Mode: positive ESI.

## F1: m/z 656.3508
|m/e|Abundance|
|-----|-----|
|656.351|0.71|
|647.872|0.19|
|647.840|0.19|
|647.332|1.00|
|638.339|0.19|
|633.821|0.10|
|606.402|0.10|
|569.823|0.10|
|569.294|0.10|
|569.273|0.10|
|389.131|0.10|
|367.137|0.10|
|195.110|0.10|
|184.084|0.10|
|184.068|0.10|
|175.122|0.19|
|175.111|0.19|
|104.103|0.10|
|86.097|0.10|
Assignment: Losses from the precursor: H2O to 638.339. Fragments with one fitting formula: 86.097 C5H12N+. Formula: undetermined. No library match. tR 525 s.

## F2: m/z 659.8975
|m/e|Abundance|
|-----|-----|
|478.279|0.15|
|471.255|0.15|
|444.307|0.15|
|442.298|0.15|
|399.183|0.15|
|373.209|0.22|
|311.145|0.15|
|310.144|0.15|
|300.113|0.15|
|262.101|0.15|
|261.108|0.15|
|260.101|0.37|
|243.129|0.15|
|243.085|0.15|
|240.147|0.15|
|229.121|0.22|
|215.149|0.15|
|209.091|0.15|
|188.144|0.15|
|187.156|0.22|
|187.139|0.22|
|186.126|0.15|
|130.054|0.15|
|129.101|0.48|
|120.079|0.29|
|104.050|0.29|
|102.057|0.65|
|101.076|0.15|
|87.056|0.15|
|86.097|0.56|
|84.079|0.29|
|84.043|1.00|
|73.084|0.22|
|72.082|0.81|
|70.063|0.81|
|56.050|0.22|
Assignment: Fragments with one fitting formula: 104.050 C7H6N+, 87.056 C3H7N2O+, 86.097 C5H12N+, 72.082 C4H10N+, 56.050 C3H6N+. Commonly read as 86.097 (leucine or isoleucine immonium), though other structures fit. Formula: undetermined. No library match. The spectrum may be mixed. tR 526 s.

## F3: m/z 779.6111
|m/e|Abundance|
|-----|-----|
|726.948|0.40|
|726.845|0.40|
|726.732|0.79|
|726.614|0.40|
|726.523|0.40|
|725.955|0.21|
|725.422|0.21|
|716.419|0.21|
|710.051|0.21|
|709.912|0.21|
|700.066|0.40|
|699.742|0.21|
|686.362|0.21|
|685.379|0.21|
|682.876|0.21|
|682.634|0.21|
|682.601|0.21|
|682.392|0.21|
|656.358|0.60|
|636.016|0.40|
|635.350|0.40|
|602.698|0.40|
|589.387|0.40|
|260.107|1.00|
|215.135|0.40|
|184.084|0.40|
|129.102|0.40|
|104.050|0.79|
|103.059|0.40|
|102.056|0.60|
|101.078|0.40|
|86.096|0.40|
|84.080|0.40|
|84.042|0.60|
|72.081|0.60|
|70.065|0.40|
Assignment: Fragments with one fitting formula: 104.050 C7H6N+, 102.056 C4H8NO2+, 86.096 C5H12N+, 84.080 C5H10N+, 72.081 C4H10N+, 70.065 C4H8N+. Commonly read as 86.096 (leucine or isoleucine immonium), 84.080 (lysine or pipecolate immonium), 70.065 (proline immonium), though other structures fit. Formula: undetermined. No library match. The spectrum may be mixed. tR 527 s.

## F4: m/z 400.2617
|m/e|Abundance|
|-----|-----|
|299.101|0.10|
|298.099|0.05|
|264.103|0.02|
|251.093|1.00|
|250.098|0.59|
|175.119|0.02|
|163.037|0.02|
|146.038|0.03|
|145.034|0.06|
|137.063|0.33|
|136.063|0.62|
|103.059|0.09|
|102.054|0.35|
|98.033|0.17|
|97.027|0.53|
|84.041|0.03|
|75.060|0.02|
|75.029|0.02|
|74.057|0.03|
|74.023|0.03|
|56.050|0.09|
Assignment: Fragments with one fitting formula: 102.054 C4H8NO2+, 56.050 C3H6N+. Formula: undetermined. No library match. tR 533 s.

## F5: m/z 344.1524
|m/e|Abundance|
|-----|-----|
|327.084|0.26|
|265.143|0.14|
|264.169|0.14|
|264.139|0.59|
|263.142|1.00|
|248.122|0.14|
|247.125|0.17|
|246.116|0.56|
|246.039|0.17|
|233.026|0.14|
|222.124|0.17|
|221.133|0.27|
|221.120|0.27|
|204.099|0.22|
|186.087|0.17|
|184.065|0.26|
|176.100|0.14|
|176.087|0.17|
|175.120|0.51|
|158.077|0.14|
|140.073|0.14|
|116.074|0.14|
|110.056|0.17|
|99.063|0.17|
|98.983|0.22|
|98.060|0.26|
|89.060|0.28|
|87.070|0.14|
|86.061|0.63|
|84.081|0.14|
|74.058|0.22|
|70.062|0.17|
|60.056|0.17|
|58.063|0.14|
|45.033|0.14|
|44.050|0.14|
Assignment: Fragments with one fitting formula: 89.060 C4H9O2+, 86.061 C4H8NO+, 84.081 C5H10N+, 45.033 C2H5O+, 44.050 C2H6N+. Commonly read as 89.060 (polyethylene glycol unit), though other structures fit. Formula: undetermined. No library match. The spectrum may be mixed. tR 535 s.

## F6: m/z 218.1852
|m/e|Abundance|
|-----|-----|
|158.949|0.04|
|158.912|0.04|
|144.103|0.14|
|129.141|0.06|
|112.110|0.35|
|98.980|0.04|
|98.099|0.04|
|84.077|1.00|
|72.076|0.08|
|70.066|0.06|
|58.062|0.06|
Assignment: The ion is C10H24N3O2+. This scan alone may not settle the call. tR 536 s.

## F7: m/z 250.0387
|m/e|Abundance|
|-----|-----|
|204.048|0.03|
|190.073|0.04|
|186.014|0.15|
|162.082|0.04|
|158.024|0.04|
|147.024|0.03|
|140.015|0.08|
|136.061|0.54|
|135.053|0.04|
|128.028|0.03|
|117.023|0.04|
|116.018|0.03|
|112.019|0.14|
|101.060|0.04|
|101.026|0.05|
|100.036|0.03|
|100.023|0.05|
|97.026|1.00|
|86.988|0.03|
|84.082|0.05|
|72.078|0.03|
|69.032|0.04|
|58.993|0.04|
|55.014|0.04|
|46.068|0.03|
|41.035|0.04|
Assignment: Fragments with one fitting formula: 84.082 C5H10N+. Formula: undetermined. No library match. The spectrum may be mixed. tR 538 s.

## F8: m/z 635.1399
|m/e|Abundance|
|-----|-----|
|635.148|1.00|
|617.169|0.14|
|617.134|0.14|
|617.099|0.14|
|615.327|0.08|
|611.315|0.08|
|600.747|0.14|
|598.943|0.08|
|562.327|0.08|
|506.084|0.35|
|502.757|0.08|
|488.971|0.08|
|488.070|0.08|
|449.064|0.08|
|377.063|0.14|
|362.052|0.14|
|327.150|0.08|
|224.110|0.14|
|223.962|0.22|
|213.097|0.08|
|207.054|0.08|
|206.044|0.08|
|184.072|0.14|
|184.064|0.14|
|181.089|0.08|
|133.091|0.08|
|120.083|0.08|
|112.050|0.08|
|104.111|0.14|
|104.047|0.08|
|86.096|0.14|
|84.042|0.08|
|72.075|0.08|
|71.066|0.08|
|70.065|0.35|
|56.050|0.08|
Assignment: Fragments with one fitting formula: 86.096 C5H12N+, 70.065 C4H8N+, 56.050 C3H6N+. Commonly read as 70.065 (proline immonium), though other structures fit. Formula: undetermined. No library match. tR 546 s.

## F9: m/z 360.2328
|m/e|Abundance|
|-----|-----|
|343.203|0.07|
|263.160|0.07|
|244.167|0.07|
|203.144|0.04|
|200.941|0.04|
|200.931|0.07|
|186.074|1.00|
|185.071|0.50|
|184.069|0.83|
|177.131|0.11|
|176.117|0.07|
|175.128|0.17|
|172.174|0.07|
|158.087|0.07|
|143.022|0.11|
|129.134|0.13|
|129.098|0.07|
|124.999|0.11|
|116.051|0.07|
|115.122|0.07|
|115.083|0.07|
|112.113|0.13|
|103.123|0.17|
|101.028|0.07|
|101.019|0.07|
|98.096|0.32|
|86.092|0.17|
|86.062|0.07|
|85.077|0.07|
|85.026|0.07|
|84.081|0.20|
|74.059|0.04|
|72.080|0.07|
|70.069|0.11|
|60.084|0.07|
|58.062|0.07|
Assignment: Fragments with one fitting formula: 115.122 C6H15N2+, 112.113 C7H14N+, 103.123 C5H15N2+, 98.096 C6H12N+, 85.077 C4H9N2+, 84.081 C5H10N+, 72.080 C4H10N+. Commonly read as 84.081 (lysine or pipecolate immonium), though other structures fit. Formula: undetermined. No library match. The spectrum may be mixed. tR 556 s.

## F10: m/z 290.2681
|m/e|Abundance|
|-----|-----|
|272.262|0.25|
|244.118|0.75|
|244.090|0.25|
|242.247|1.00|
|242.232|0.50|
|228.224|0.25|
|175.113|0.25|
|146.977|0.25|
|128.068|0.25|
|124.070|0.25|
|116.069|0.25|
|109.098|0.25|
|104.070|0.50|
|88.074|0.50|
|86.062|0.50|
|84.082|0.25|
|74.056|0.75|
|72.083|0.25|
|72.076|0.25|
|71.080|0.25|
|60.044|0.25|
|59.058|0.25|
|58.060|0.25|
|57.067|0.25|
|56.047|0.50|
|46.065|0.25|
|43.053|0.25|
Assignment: Fragments with one fitting formula: 104.070 C4H10NO2+, 84.082 C5H10N+, 60.044 C2H6NO+, 46.065 C2H8N+. Commonly read as 84.082 (lysine or pipecolate immonium), though other structures fit. Formula: undetermined. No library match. tR 578 s.

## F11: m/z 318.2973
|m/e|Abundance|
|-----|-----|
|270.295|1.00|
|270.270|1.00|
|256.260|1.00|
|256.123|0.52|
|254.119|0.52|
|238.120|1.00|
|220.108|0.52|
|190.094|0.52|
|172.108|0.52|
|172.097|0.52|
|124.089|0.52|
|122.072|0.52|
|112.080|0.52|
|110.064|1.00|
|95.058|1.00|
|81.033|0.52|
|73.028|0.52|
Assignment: Tentative composition C18H40NO3+. This scan alone may not settle the call. Some main peaks are unassigned, so the spectrum may be mixed. The spectrum may be mixed. tR 578 s.

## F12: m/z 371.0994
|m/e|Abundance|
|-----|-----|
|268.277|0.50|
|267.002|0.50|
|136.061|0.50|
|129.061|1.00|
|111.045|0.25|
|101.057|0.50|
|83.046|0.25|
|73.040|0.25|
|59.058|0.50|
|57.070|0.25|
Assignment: Fragments with one fitting formula: 111.045 C6H7O2+, 73.040 C2H5N2O+, 57.070 C4H9+. Formula: undetermined. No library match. The spectrum may be mixed. tR 581 s.

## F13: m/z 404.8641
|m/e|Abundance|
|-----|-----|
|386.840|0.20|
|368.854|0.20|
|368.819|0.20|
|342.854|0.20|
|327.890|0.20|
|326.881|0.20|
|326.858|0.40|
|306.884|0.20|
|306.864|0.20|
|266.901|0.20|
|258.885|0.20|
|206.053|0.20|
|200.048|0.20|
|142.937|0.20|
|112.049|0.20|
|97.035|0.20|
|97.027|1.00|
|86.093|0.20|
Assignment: Reads as inorganic or metal-containing ion. (p = 0.65) The spectrum may be mixed. tR 581 s.

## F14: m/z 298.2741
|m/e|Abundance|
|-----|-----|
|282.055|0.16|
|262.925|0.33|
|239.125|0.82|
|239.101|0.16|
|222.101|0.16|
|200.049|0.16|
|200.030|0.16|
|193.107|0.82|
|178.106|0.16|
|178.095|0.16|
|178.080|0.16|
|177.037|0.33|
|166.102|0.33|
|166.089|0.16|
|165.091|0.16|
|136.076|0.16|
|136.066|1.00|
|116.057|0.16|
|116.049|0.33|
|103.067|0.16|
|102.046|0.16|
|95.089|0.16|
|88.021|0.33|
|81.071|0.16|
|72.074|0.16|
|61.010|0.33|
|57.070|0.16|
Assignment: Tentative composition C18H36NO2+. Some main peaks are unassigned, so the spectrum may be mixed. The spectrum may be mixed. tR 584 s.

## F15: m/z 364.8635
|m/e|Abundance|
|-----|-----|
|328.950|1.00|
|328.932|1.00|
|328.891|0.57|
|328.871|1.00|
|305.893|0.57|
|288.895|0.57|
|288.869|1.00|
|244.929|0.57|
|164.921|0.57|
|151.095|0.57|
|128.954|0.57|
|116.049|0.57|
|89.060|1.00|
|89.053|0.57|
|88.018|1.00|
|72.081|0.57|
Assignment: Reads as inorganic or metal-containing ion. (p = 0.65) The spectrum may be mixed. tR 592 s.

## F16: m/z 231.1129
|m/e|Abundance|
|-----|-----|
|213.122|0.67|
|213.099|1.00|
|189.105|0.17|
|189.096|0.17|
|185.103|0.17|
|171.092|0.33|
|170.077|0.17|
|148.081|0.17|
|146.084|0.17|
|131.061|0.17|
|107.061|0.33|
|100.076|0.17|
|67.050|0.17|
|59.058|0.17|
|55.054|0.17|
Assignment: Losses from the precursor: C2H4O2 to 171.092. Fragments with one fitting formula: 100.076 C5H10NO+, 55.054 C4H7+. Formula: undetermined. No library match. tR 592 s.

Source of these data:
Species: Homo sapiens
Instrument: ABI Sciex 6600 TripleTOF
Genotype: circLARP2 knockout
Strain: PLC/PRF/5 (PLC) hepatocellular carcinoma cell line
Material: Cultured cells
Sample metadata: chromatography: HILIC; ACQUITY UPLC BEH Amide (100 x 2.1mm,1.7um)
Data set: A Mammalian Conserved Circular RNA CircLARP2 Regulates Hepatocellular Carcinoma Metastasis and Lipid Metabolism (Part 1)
